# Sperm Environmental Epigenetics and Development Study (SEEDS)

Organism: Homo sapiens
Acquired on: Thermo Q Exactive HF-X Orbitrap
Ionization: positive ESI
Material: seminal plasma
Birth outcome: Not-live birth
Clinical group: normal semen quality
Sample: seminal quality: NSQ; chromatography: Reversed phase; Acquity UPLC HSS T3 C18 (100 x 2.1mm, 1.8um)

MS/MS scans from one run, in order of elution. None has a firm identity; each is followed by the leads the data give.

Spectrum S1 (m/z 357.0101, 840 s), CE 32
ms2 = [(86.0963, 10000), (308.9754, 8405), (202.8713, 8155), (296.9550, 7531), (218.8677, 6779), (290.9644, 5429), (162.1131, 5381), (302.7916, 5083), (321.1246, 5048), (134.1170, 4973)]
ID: Likely inorganic or metal-containing ion. Confidence 0.80. The spectrum may be mixed.

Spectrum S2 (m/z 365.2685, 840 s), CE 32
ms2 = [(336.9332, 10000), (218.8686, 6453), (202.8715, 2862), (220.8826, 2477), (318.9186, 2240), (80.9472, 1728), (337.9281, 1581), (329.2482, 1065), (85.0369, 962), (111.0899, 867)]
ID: The ion is C22H37O4+. This scan alone may not settle the call. The spectrum may be mixed.

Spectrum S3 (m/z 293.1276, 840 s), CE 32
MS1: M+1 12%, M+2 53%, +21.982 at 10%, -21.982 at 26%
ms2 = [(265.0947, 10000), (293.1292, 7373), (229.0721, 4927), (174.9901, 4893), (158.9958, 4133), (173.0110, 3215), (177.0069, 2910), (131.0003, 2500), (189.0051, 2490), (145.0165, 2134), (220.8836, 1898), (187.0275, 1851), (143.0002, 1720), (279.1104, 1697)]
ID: Best ion formula, uncertain: C14H23NaO3P+. This ion alone may not settle the call.
